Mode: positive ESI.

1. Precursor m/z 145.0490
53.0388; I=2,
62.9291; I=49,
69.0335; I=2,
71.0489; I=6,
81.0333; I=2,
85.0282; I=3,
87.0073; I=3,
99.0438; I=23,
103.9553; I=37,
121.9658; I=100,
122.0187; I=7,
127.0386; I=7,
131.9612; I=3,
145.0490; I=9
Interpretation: The ion is C6H9O4+. Much of the strong signal is not assigned to this ion. tR 6.1 min.

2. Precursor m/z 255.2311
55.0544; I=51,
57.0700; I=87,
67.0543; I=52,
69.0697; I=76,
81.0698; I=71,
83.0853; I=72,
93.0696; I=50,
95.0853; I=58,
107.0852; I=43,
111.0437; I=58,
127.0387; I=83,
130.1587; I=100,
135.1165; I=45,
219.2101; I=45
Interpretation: The ion is C16H31O2+. Likely class: Fatty Acyls. tR 6.1 min.
Assigned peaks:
- 55.0544 C4H7+
- 57.0700 C4H9+ loss of C12H22O2
- 67.0543 C5H7+ loss of C11H24O2
- 69.0697 C5H9+ loss of C11H22O2
- 81.0698 C6H9+ loss of C10H22O2
- 83.0853 C6H11+ loss of C10H20O2
- 93.0696 C7H9+ loss of C9H22O2
- 95.0853 C7H11+ loss of C9H20O2
- 107.0852 C8H11+ loss of C8H20O2
- 135.1165 C10H15+ loss of C6H16O2
- 219.2101 C16H27+ loss of 2 H2O

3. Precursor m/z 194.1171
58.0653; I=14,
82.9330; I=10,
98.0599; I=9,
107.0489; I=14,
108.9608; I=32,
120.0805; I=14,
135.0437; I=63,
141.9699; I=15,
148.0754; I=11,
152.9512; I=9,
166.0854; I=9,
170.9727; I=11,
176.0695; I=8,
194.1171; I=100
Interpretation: C11H16NO2+; most likely C11H15NO2 as [M+H]+. No structure assigned. tR 6.1 min.
Assigned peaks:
- 58.0653 C3H8N+ loss of C8H8O2
- 98.0599 C5H8NO+ loss of C6H8O
- 107.0489 C7H7O+ loss of C4H9NO
- 120.0805 C8H10N+ loss of C3H6O2
- 135.0437 C8H7O2+ loss of C3H9N
- 148.0754 C9H10NO+ loss of C2H6O
- 166.0854 C9H12NO2+ loss of C2H4
- 194.1171 precursor

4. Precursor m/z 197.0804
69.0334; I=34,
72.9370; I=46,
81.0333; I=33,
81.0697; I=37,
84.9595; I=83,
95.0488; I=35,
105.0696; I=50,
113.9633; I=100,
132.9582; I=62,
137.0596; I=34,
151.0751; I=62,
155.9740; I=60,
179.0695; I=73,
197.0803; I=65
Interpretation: Losses from the precursor: H2O to 179.0695, CH2O2 to 151.0751, C2H4O2 to 137.0596. Fragments with one fitting formula: 151.0751 C9H11O2+, 137.0596 C8H9O2+, 105.0696 C8H9+, 95.0488 C6H7O+, 81.0697 C6H9+, 81.0333 C5H5O+, 69.0334 C4H5O+. No formula scored well. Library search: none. tR 6.1 min.

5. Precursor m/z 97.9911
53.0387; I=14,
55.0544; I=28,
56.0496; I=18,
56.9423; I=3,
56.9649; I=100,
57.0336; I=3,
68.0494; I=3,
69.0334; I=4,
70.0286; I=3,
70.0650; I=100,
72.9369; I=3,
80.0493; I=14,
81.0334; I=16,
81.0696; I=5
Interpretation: No formula scored well. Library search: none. tR 6.2 min.

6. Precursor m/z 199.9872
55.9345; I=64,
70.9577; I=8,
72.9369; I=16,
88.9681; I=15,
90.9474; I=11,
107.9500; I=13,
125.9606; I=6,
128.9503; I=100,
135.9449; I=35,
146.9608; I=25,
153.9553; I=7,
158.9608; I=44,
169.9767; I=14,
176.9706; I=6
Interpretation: Reads as inorganic or metal-containing ion. tR 6.2 min.

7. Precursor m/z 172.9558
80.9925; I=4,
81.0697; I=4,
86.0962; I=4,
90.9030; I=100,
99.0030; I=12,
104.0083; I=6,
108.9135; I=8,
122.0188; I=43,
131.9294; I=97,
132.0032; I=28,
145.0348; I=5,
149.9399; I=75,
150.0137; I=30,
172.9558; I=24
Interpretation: Reads as inorganic or metal-containing ion. tR 6.2 min.

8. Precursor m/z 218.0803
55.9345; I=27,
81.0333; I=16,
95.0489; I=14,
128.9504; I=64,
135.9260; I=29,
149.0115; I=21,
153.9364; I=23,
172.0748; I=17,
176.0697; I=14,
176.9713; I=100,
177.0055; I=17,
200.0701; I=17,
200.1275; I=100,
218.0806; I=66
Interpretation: Tentative composition C12H12NO3+. The call may need more than this one scan. Much of the strong signal is not assigned to this ion. tR 6.2 min.

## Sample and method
Species: Mus musculus
Acquired on: Q Exactive
Preparation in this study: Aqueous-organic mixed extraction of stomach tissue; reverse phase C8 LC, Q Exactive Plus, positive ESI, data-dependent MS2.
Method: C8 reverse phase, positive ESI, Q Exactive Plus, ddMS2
Material: stomach tissue
Data set: Mice GIMap Stomach Positive
